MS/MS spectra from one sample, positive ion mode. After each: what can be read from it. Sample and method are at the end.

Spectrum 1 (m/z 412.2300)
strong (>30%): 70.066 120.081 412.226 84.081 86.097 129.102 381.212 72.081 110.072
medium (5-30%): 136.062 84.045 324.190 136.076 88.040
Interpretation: Small ions: 129.102 C6H13N2O+, 120.081 C8H10N+, 110.072 C5H8N3+, 88.040 C3H6NO2+, 86.097 C5H12N+, 84.081 C5H10N+, 84.045 C4H6NO+, 72.081 C4H10N+, 70.066 C4H8N+. No confident formula. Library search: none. RT = 132 s

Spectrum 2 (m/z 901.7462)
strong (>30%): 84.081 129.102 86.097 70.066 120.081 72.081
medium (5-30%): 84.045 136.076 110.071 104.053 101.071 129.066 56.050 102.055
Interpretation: Small ions: 129.102 C6H13N2O+, 129.066 C5H9N2O2+, 120.081 C8H10N+, 110.071 C5H8N3+, 102.055 C4H8NO2+, 101.071 C4H9N2O+, 86.097 C5H12N+, 84.081 C5H10N+, 84.045 C4H6NO+, 72.081 C4H10N+, 70.066 C4H8N+, 56.050 C3H6N+. No confident formula. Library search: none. RT = 228 s

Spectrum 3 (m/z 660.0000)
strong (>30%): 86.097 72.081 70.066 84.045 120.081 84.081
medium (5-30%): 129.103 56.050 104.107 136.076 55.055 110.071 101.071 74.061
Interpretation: Small ions: 129.103 C6H13N2O+, 120.081 C8H10N+, 110.071 C5H8N3+, 104.107 C5H14NO+, 101.071 C4H9N2O+, 86.097 C5H12N+, 84.081 C5H10N+, 84.045 C4H6NO+, 74.061 C3H8NO+, 72.081 C4H10N+, 70.066 C4H8N+, 56.050 C3H6N+, 55.055 C4H7+. No confident formula. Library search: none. RT = 368 s

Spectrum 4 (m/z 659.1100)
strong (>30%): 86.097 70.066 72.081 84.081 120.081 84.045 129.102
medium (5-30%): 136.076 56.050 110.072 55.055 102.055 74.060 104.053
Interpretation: Small ions: 136.076 C8H10NO+, 129.102 C6H13N2O+, 120.081 C8H10N+, 110.072 C5H8N3+, 102.055 C4H8NO2+, 86.097 C5H12N+, 84.081 C5H10N+, 84.045 C4H6NO+, 74.060 C3H8NO+, 72.081 C4H10N+, 70.066 C4H8N+, 56.050 C3H6N+, 55.055 C4H7+. No confident formula. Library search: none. RT = 285 s

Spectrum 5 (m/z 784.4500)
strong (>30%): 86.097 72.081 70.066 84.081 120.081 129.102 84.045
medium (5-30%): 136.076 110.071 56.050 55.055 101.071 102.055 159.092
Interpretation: Small ions: 159.092 C10H11N2+, 136.076 C8H10NO+, 129.102 C6H13N2O+, 120.081 C8H10N+, 110.071 C5H8N3+, 102.055 C4H8NO2+, 101.071 C4H9N2O+, 86.097 C5H12N+, 84.081 C5H10N+, 84.045 C4H6NO+, 72.081 C4H10N+, 70.066 C4H8N+, 56.050 C3H6N+, 55.055 C4H7+. No confident formula. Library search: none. RT = 285 s

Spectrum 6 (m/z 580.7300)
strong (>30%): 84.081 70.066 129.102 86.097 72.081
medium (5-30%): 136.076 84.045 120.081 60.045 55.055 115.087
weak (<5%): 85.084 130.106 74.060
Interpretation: Small ions: 136.076 C8H10NO+, 129.102 C6H13N2O+, 120.081 C8H10N+, 115.087 C5H11N2O+, 86.097 C5H12N+, 84.081 C5H10N+, 84.045 C4H6NO+, 72.081 C4H10N+, 70.066 C4H8N+, 60.045 C2H6NO+, 55.055 C4H7+. No confident formula. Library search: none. RT = 236 s

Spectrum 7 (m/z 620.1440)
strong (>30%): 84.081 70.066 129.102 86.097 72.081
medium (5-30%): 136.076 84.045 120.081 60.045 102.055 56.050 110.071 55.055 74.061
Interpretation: Small ions: 136.076 C8H10NO+, 129.102 C6H13N2O+, 120.081 C8H10N+, 110.071 C5H8N3+, 102.055 C4H8NO2+, 86.097 C5H12N+, 84.081 C5H10N+, 84.045 C4H6NO+, 74.061 C3H8NO+, 72.081 C4H10N+, 70.066 C4H8N+, 60.045 C2H6NO+, 56.050 C3H6N+, 55.055 C4H7+. Candidate ion formulas, none certain: C19H30N3O20+ (95% of fragment height). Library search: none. RT = 240 s

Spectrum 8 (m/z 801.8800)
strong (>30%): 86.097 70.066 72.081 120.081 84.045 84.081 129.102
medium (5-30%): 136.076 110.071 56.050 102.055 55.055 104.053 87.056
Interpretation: Small ions: 136.076 C8H10NO+, 129.102 C6H13N2O+, 120.081 C8H10N+, 110.071 C5H8N3+, 102.055 C4H8NO2+, 87.056 C3H7N2O+, 86.097 C5H12N+, 84.081 C5H10N+, 84.045 C4H6NO+, 72.081 C4H10N+, 70.066 C4H8N+, 56.050 C3H6N+, 55.055 C4H7+. No confident formula. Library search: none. RT = 338 s

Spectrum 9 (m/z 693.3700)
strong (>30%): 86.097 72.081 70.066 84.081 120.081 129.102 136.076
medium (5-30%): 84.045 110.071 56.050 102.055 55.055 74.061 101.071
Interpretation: Small ions: 136.076 C8H10NO+, 120.081 C8H10N+, 110.071 C5H8N3+, 102.055 C4H8NO2+, 101.071 C4H9N2O+, 86.097 C5H12N+, 84.081 C5H10N+, 84.045 C4H6NO+, 74.061 C3H8NO+, 72.081 C4H10N+, 70.066 C4H8N+, 56.050 C3H6N+, 55.055 C4H7+. No confident formula. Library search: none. RT = 313 s

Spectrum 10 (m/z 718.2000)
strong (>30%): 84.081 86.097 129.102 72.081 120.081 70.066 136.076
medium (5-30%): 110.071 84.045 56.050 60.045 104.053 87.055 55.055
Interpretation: Small ions: 136.076 C8H10NO+, 129.102 C6H13N2O+, 120.081 C8H10N+, 110.071 C5H8N3+, 87.055 C3H7N2O+, 86.097 C5H12N+, 84.081 C5H10N+, 84.045 C4H6NO+, 72.081 C4H10N+, 70.066 C4H8N+, 60.045 C2H6NO+, 56.050 C3H6N+, 55.055 C4H7+. No confident formula. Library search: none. RT = 258 s

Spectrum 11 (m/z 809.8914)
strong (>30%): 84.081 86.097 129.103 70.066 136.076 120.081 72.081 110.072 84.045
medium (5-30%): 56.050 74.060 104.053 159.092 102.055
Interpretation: Small ions: 159.092 C10H11N2+, 136.076 C8H10NO+, 129.103 C6H13N2O+, 120.081 C8H10N+, 110.072 C5H8N3+, 102.055 C4H8NO2+, 86.097 C5H12N+, 84.081 C5H10N+, 84.045 C4H6NO+, 74.060 C3H8NO+, 72.081 C4H10N+, 70.066 C4H8N+, 56.050 C3H6N+. No confident formula. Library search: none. RT = 229 s

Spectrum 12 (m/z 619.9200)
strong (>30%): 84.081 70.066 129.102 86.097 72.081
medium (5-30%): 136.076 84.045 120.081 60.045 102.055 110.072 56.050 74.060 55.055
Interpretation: Small ions: 136.076 C8H10NO+, 129.102 C6H13N2O+, 120.081 C8H10N+, 102.055 C4H8NO2+, 86.097 C5H12N+, 84.081 C5H10N+, 84.045 C4H6NO+, 74.060 C3H8NO+, 72.081 C4H10N+, 70.066 C4H8N+, 60.045 C2H6NO+, 56.050 C3H6N+, 55.055 C4H7+. No confident formula. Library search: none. RT = 240 s

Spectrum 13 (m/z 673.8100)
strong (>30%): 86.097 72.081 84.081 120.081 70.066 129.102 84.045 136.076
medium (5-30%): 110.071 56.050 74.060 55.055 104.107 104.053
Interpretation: Small ions: 129.102 C6H13N2O+, 120.081 C8H10N+, 110.071 C5H8N3+, 104.107 C5H14NO+, 86.097 C5H12N+, 84.081 C5H10N+, 84.045 C4H6NO+, 74.060 C3H8NO+, 72.081 C4H10N+, 70.066 C4H8N+, 56.050 C3H6N+, 55.055 C4H7+. No confident formula. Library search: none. RT = 363 s

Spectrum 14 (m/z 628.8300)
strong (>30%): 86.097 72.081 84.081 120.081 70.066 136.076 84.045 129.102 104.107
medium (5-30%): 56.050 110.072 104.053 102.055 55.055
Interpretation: Small ions: 136.076 C8H10NO+, 120.081 C8H10N+, 110.072 C5H8N3+, 104.107 C5H14NO+, 102.055 C4H8NO2+, 86.097 C5H12N+, 84.081 C5H10N+, 84.045 C4H6NO+, 72.081 C4H10N+, 70.066 C4H8N+, 56.050 C3H6N+, 55.055 C4H7+. No confident formula. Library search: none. RT = 366 s

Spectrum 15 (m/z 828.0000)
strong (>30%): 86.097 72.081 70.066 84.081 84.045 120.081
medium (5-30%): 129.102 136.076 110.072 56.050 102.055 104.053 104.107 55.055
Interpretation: Small ions: 136.076 C8H10NO+, 129.102 C6H13N2O+, 120.081 C8H10N+, 110.072 C5H8N3+, 104.107 C5H14NO+, 102.055 C4H8NO2+, 86.097 C5H12N+, 84.081 C5H10N+, 84.045 C4H6NO+, 72.081 C4H10N+, 70.066 C4H8N+, 56.050 C3H6N+, 55.055 C4H7+. No confident formula. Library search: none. RT = 381 s

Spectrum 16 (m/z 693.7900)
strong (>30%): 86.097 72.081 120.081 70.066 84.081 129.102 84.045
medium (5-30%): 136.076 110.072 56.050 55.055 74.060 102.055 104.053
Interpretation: Small ions: 136.076 C8H10NO+, 129.102 C6H13N2O+, 120.081 C8H10N+, 110.072 C5H8N3+, 102.055 C4H8NO2+, 86.097 C5H12N+, 84.081 C5H10N+, 84.045 C4H6NO+, 74.060 C3H8NO+, 72.081 C4H10N+, 70.066 C4H8N+, 56.050 C3H6N+, 55.055 C4H7+. No confident formula. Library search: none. RT = 306 s

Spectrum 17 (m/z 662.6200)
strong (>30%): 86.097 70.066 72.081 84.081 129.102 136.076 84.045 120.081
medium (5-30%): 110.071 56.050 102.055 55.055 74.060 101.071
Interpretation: Small ions: 136.076 C8H10NO+, 129.102 C6H13N2O+, 120.081 C8H10N+, 110.071 C5H8N3+, 102.055 C4H8NO2+, 101.071 C4H9N2O+, 86.097 C5H12N+, 84.081 C5H10N+, 84.045 C4H6NO+, 74.060 C3H8NO+, 72.081 C4H10N+, 70.066 C4H8N+, 56.050 C3H6N+, 55.055 C4H7+. Candidate ion formulas, none certain: C41H80N3O3+ (95% of fragment height). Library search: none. RT = 272 s

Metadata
Species: Mus musculus
Mass spectrometer: Q Exactive
Method: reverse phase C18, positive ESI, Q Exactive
Material: colon
Extract: methanol-water (1:1)
Title: ABX 3D Mouse Plates 1-16
